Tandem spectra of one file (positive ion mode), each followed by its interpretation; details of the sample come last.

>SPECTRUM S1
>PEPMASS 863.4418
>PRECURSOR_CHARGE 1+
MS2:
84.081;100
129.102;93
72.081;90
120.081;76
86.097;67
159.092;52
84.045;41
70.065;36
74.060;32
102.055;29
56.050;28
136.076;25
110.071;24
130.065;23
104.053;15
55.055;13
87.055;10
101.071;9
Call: By mass alone: 159.092 C10H11N2+, 136.076 C8H10NO+, 130.065 C9H8N+, 129.102 C6H13N2O+, 120.081 C8H10N+, 110.071 C5H8N3+, 102.055 C4H8NO2+, 101.071 C4H9N2O+, 87.055 C3H7N2O+, 86.097 C5H12N+, 84.081 C5H10N+, 84.045 C4H6NO+, 74.060 C3H8NO+, 72.081 C4H10N+, 70.065 C4H8N+, 56.050 C3H6N+, 55.055 C4H7+. Commonly read as 159.092 (tryptophan immonium), 136.076 (tyrosine immonium), 130.065 (indole methylene), though other structures fit. It comes off at 245 s.

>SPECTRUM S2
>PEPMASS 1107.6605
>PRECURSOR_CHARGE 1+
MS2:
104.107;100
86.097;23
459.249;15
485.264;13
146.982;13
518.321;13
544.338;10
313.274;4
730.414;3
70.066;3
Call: By mass alone: 104.107 C5H14NO+, 86.097 C5H12N+. Commonly read as 104.107 (choline), 86.097 (leucine or isoleucine immonium), though other structures fit. It comes off at 383 s.

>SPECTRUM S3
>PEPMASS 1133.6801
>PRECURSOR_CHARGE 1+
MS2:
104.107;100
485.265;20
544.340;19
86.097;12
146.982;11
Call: By mass alone: 104.107 C5H14NO+, 86.097 C5H12N+. Commonly read as 104.107 (choline), though other structures fit. It comes off at 384 s.

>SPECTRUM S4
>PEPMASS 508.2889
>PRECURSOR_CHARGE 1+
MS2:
70.065;100 [C4H8N+]
235.119;92 [C11H15N4O2+]
324.167;90 [C14H22N5O4+]
86.097;60 [C5H12N+]
227.114;59 [C9H15N4O3+]
110.071;58 [C5H8N3+]
72.081;26 [C4H10N+]
166.061;24 [C7H8N3O2+]
237.099;22 [C10H13N4O3+]
129.102;22 [C6H13N2O+]
120.081;19 [C8H10N+]
157.134;17 [C8H17N2O+]
84.081;17 [C5H10N+]
207.124;17 [C10H15N4O+]
306.156;17 [C14H20N5O3+]
508.283;14 [precursor]
209.104;13 [C9H13N4O2+]
84.045;11 [C4H6NO+]
Call: Ion C23H38N7O6+, likely [M+H]+ of C23H37N7O6; structure open. Class: Polypeptides. Estimated probability 0.86. It comes off at 26 s.
Structure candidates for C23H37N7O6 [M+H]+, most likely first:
  CC(C)CC(NC(=O)C(C)N)C(=O)N1CCCC1C(=O)NC(Cc1c[nH]cn1)C(=O)NC(C)C(=O)O 30%
  CCC(C)C(NC(=O)C(C)N)C(=O)N1CCCC1C(=O)NC(Cc1cnc[nH]1)C(=O)NC(C)C(=O)O (in silico) 7%
  none of these 63%

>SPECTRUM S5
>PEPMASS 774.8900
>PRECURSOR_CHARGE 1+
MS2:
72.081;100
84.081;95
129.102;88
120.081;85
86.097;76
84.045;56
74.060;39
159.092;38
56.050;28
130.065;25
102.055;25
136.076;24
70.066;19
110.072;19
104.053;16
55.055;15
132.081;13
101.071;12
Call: By mass alone: 159.092 C10H11N2+, 136.076 C8H10NO+, 132.081 C9H10N+, 130.065 C9H8N+, 129.102 C6H13N2O+, 120.081 C8H10N+, 110.072 C5H8N3+, 102.055 C4H8NO2+, 101.071 C4H9N2O+, 86.097 C5H12N+, 84.081 C5H10N+, 84.045 C4H6NO+, 74.060 C3H8NO+, 72.081 C4H10N+, 70.066 C4H8N+, 56.050 C3H6N+, 55.055 C4H7+. Commonly read as 159.092 (tryptophan immonium), 136.076 (tyrosine immonium), 130.065 (indole methylene), though other structures fit. It comes off at 239 s.

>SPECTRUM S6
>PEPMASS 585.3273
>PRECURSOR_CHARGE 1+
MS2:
70.066;100 [C4H8N+]
86.097;41 [C5H12N+]
183.150;18 [C10H19N2O+]
357.214;17
155.082;16 [C7H11N2O2+]
129.102;14 [C6H13N2O+]
84.081;14 [C5H10N+]
72.081;13 [C4H10N+]
226.119;11 [C10H16N3O3+]
84.045;10 [C4H6NO+]
479.758;8
110.071;8 [C5H8N3+]
479.257;7
120.081;7 [C8H10N+]
201.124;6 [C9H17N2O3+]
211.144;6 [C11H19N2O2+]
227.103;5 [C10H15N2O4+]
130.050;4 [C5H8NO3+]
Call: Ion C26H45N6O9+, likely [M+H]+ of C26H44N6O9; structure open. Class: Polypeptides. Estimated probability 0.86. It comes off at 182 s.

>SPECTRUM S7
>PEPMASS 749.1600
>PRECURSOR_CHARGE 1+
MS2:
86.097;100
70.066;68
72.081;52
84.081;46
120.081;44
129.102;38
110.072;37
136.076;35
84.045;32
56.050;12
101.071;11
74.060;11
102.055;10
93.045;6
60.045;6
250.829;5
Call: By mass alone: 136.076 C8H10NO+, 129.102 C6H13N2O+, 120.081 C8H10N+, 110.072 C5H8N3+, 102.055 C4H8NO2+, 101.071 C4H9N2O+, 93.045 C5H5N2+, 86.097 C5H12N+, 84.081 C5H10N+, 84.045 C4H6NO+, 74.060 C3H8NO+, 72.081 C4H10N+, 70.066 C4H8N+, 60.045 C2H6NO+, 56.050 C3H6N+. Commonly read as 136.076 (tyrosine immonium), 120.081 (phenylalanine immonium), 110.072 (histidine immonium), though other structures fit. It comes off at 271 s.

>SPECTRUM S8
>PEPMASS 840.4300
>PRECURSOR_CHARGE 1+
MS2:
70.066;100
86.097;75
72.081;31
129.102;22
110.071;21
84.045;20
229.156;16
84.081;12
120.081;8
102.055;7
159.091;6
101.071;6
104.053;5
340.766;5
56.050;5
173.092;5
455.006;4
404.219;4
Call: By mass alone: 159.091 C10H11N2+, 129.102 C6H13N2O+, 120.081 C8H10N+, 110.071 C5H8N3+, 102.055 C4H8NO2+, 101.071 C4H9N2O+, 86.097 C5H12N+, 84.081 C5H10N+, 84.045 C4H6NO+, 72.081 C4H10N+, 70.066 C4H8N+. Commonly read as 110.071 (histidine immonium), 86.097 (leucine or isoleucine immonium), 84.045 (glutamate or glutamine fragment), though other structures fit. It comes off at 209 s.

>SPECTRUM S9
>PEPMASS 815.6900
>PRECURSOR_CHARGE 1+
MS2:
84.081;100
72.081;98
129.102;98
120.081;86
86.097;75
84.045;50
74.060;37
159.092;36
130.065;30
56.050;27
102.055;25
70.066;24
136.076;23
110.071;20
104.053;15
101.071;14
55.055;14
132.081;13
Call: By mass alone: 159.092 C10H11N2+, 136.076 C8H10NO+, 132.081 C9H10N+, 130.065 C9H8N+, 129.102 C6H13N2O+, 120.081 C8H10N+, 110.071 C5H8N3+, 102.055 C4H8NO2+, 101.071 C4H9N2O+, 86.097 C5H12N+, 84.081 C5H10N+, 84.045 C4H6NO+, 74.060 C3H8NO+, 72.081 C4H10N+, 70.066 C4H8N+, 56.050 C3H6N+, 55.055 C4H7+. Commonly read as 159.092 (tryptophan immonium), 136.076 (tyrosine immonium), 130.065 (indole methylene), though other structures fit. It comes off at 239 s.

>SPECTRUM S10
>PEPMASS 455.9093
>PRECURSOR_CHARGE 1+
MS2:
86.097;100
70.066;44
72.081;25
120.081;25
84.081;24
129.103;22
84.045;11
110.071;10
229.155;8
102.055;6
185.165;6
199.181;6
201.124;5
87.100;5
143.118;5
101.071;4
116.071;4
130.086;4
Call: By mass alone: 129.103 C6H13N2O+, 120.081 C8H10N+, 110.071 C5H8N3+, 102.055 C4H8NO2+, 86.097 C5H12N+, 84.081 C5H10N+, 84.045 C4H6NO+, 72.081 C4H10N+, 70.066 C4H8N+. Commonly read as 120.081 (phenylalanine immonium), 86.097 (leucine or isoleucine immonium), 84.081 (lysine or pipecolate immonium), though other structures fit. It comes off at 176 s.

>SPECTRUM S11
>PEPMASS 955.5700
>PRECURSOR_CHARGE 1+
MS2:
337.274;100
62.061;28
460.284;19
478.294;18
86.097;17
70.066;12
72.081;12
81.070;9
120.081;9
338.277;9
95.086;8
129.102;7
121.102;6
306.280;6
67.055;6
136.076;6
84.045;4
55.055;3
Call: By mass alone: 136.076 C8H10NO+, 129.102 C6H13N2O+, 121.102 C9H13+, 120.081 C8H10N+, 95.086 C7H11+, 86.097 C5H12N+, 81.070 C6H9+, 72.081 C4H10N+, 70.066 C4H8N+, 67.055 C5H7+, 62.061 C2H8NO+. Commonly read as 86.097 (leucine or isoleucine immonium), though other structures fit. It comes off at 356 s.

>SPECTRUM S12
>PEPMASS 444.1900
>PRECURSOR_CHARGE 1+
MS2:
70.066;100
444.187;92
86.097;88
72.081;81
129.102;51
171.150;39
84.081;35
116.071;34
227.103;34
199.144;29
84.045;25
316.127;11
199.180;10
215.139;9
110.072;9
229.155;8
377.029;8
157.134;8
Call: By mass alone: 171.150 C9H19N2O+, 157.134 C8H17N2O+, 129.102 C6H13N2O+, 116.071 C5H10NO2+, 110.072 C5H8N3+, 86.097 C5H12N+, 84.081 C5H10N+, 84.045 C4H6NO+, 72.081 C4H10N+, 70.066 C4H8N+. Commonly read as 86.097 (leucine or isoleucine immonium), 84.081 (lysine or pipecolate immonium), 84.045 (glutamate or glutamine fragment), though other structures fit. Candidate ion formulas, none certain: C19H31N3O7P+ (94% of fragment height); C20H31ClN3O6+ (94% of fragment height). It comes off at 39 s.

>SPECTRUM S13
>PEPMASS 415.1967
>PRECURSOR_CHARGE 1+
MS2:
86.097;100 [C5H12N+]
415.196;48 [precursor]
70.066;41 [C4H8N+]
72.081;32 [C4H10N+]
84.081;20 [C5H10N+]
129.103;19 [C6H13N2O+]
268.127;18
155.043;13
120.081;11 [C8H10N+]
110.071;10 [C5H8N3+]
199.181;9
143.118;9 [C7H15N2O+]
136.076;8 [C8H10NO+]
159.092;8 [C10H11N2+]
84.045;8 [C4H6NO+]
102.055;7 [C4H8NO2+]
141.103;7 [C7H13N2O+]
272.175;6 [C16H22N3O+]
Call: Best ion formula, uncertain: C21H27N4O5+. This ion alone may not settle the call. Estimated probability 0.57. It comes off at 177 s.

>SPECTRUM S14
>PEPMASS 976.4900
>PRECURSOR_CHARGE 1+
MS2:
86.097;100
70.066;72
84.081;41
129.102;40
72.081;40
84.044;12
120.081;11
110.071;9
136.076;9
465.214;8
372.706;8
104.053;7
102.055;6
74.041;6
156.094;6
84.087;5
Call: By mass alone: 136.076 C8H10NO+, 129.102 C6H13N2O+, 120.081 C8H10N+, 110.071 C5H8N3+, 102.055 C4H8NO2+, 86.097 C5H12N+, 84.081 C5H10N+, 84.044 C4H6NO+, 72.081 C4H10N+, 70.066 C4H8N+. Commonly read as 86.097 (leucine or isoleucine immonium), 84.081 (lysine or pipecolate immonium), 70.066 (proline immonium), though other structures fit. It comes off at 233 s.

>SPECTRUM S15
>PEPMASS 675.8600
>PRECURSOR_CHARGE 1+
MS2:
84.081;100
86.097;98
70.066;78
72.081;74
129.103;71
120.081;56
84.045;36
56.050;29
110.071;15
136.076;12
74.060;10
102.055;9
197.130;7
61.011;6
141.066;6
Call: By mass alone: 141.066 C6H9N2O2+, 136.076 C8H10NO+, 129.103 C6H13N2O+, 120.081 C8H10N+, 110.071 C5H8N3+, 102.055 C4H8NO2+, 86.097 C5H12N+, 84.081 C5H10N+, 84.045 C4H6NO+, 74.060 C3H8NO+, 72.081 C4H10N+, 70.066 C4H8N+, 56.050 C3H6N+. Commonly read as 120.081 (phenylalanine immonium), 86.097 (leucine or isoleucine immonium), 84.081 (lysine or pipecolate immonium), though other structures fit. It comes off at 271 s.

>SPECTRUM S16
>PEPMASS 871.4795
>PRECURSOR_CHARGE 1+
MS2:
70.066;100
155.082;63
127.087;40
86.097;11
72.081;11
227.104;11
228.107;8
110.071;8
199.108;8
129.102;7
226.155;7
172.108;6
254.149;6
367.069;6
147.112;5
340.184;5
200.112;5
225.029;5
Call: By mass alone: 172.108 C7H14N3O2+, 155.082 C7H11N2O2+, 127.087 C6H11N2O+, 110.071 C5H8N3+, 86.097 C5H12N+, 72.081 C4H10N+, 70.066 C4H8N+. Commonly read as 70.066 (proline immonium), though other structures fit. It comes off at 151 s.

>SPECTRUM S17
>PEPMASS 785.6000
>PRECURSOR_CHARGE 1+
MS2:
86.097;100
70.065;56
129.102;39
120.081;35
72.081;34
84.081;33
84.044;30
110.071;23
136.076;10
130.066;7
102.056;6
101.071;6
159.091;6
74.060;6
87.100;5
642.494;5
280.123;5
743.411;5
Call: By mass alone: 136.076 C8H10NO+, 130.066 C9H8N+, 129.102 C6H13N2O+, 120.081 C8H10N+, 110.071 C5H8N3+, 102.056 C4H8NO2+, 101.071 C4H9N2O+, 86.097 C5H12N+, 84.081 C5H10N+, 84.044 C4H6NO+, 74.060 C3H8NO+, 72.081 C4H10N+, 70.065 C4H8N+. Commonly read as 120.081 (phenylalanine immonium), 110.071 (histidine immonium), 86.097 (leucine or isoleucine immonium), though other structures fit. It comes off at 260 s.

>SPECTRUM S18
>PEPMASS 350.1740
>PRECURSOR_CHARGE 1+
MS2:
173.129;100 [C8H17N2O2+]
86.097;55 [C5H12N+]
70.066;45 [C4H8N+]
72.081;29 [C4H10N+]
129.103;8 [C6H13N2O+]
201.125;8 [C9H17N2O3+]
84.081;8 [C5H10N+]
128.107;7 [C7H14NO+]
304.190;7
87.056;6 [C3H7N2O+]
193.221;6
120.081;6 [C8H10N+]
153.134;5
56.932;5
63.044;5 [C2H7O2+]
69.899;5
53.963;5
Call: Ion C14H28N3O5S+, likely [M+H]+ of C14H27N3O5S; structure open. Class: Carboxylic acids and derivatives. Estimated probability 0.96. It comes off at 81 s.
Structure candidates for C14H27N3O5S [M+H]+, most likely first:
  Ser-Ile-Met, CCC(C)C(NC(=O)C(N)CO)C(=O)NC(CCSC)C(=O)O 30%
  Ser-Leu-Met, CSCCC(NC(=O)C(CC(C)C)NC(=O)C(N)CO)C(=O)O 16%
  none of these 54%

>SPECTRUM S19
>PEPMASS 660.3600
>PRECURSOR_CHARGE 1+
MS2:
86.096;100 [C5H12N+]
70.066;71 [C4H8N+]
129.102;56 [C6H13N2O+]
84.081;55 [C5H10N+]
101.071;46 [C4H9N2O+]
72.081;40 [C4H10N+]
84.045;39 [C4H6NO+]
215.139;14 [C10H19N2O3+]
197.128;12 [C10H17N2O2+]
185.092;11 [C8H13N2O3+]
203.066;10 [C7H11N2O5+]
213.087;9 [C9H13N2O4+]
231.061;9 [C8H11N2O6+]
143.118;9 [C7H15N2O+]
147.076;9 [C5H11N2O3+]
130.050;8 [C5H8NO3+]
110.071;8 [C5H8N3+]
102.055;8 [C4H8NO2+]
Call: Ion C28H50N7O11+, likely [M+H]+ of C28H49N7O11; structure open. Class: Carboxylic acids and derivatives. Estimated probability 0.90. It comes off at 136 s.

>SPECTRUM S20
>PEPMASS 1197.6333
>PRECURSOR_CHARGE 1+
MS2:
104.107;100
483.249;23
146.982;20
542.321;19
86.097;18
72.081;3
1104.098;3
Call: By mass alone: 104.107 C5H14NO+, 86.097 C5H12N+. Commonly read as 104.107 (choline), 86.097 (leucine or isoleucine immonium), though other structures fit. It comes off at 361 s.

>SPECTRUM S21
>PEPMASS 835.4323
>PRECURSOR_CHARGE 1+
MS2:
70.066;100 [C4H8N+]
86.097;39 [C5H12N+]
129.102;29 [C6H13N2O+]
84.081;29 [C5H10N+]
72.081;14 [C4H10N+]
110.071;13 [C5H8N3+]
120.081;13 [C8H10N+]
101.071;10 [C4H9N2O+]
169.098;9 [C8H13N2O2+]
407.461;8
226.918;7
260.999;7
417.658;7
273.707;7
330.210;7 [C9H28N7O6+]
185.094;7 [C11H14NaO+]
240.135;7 [C11H18N3O3+]
102.055;7 [C4H8NO2+]
Call: Ion C40H60N8NaO10+, likely [2M+Na]+ of C20H30N4O5; structure open. This ion alone may not settle the call. Estimated probability 0.81. It comes off at 173 s.

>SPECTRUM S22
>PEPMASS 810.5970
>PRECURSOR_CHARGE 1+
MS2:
146.982;100
184.074;77 [C5H15NO4P+]
86.097;56 [C5H12N+]
553.772;8
324.951;7
Call: The ion is C46H85NO8P+. Class: Glycerophospholipids. A better scan would help confirm this. Estimated probability 0.92. It comes off at 464 s.

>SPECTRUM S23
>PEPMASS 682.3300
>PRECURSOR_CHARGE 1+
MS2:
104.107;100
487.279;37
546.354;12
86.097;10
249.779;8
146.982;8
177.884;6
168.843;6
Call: By mass alone: 104.107 C5H14NO+, 86.097 C5H12N+. Commonly read as 104.107 (choline), though other structures fit. It comes off at 412 s.

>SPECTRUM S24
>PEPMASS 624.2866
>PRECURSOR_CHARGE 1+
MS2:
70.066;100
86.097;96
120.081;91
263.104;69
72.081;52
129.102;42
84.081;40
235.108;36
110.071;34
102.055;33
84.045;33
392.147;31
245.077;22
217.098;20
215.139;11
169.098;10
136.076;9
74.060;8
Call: By mass alone: 136.076 C8H10NO+, 129.102 C6H13N2O+, 120.081 C8H10N+, 110.071 C5H8N3+, 102.055 C4H8NO2+, 86.097 C5H12N+, 84.081 C5H10N+, 84.045 C4H6NO+, 74.060 C3H8NO+, 72.081 C4H10N+, 70.066 C4H8N+. Commonly read as 120.081 (phenylalanine immonium), 110.071 (histidine immonium), 86.097 (leucine or isoleucine immonium), though other structures fit. It comes off at 150 s.

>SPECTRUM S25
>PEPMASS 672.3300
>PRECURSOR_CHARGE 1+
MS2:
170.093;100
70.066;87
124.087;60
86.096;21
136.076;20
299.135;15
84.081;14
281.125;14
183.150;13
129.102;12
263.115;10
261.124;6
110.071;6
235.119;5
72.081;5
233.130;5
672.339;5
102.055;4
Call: By mass alone: 170.093 C7H12N3O2+, 136.076 C8H10NO+, 129.102 C6H13N2O+, 124.087 C6H10N3+, 110.071 C5H8N3+, 86.096 C5H12N+, 84.081 C5H10N+, 72.081 C4H10N+, 70.066 C4H8N+. Commonly read as 136.076 (tyrosine immonium), 86.096 (leucine or isoleucine immonium), 70.066 (proline immonium), though other structures fit. Candidate ion formulas, none certain: C26H50N5O15+ (98% of fragment height). It comes off at 26 s.

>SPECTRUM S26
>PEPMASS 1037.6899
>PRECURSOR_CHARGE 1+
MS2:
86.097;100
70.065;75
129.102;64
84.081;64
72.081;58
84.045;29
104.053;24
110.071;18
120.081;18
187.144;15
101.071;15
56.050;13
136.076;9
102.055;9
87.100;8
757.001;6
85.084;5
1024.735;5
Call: By mass alone: 136.076 C8H10NO+, 129.102 C6H13N2O+, 120.081 C8H10N+, 110.071 C5H8N3+, 102.055 C4H8NO2+, 101.071 C4H9N2O+, 86.097 C5H12N+, 84.081 C5H10N+, 84.045 C4H6NO+, 72.081 C4H10N+, 70.065 C4H8N+, 56.050 C3H6N+. Commonly read as 120.081 (phenylalanine immonium), 110.071 (histidine immonium), 86.097 (leucine or isoleucine immonium), though other structures fit. It comes off at 265 s.

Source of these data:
Organism or sample type: Mus musculus
MS platform: Q Exactive
Extract: methanol-water (1:1)
Method: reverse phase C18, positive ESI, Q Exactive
Study: ABX 3D Mouse Plates 1-16
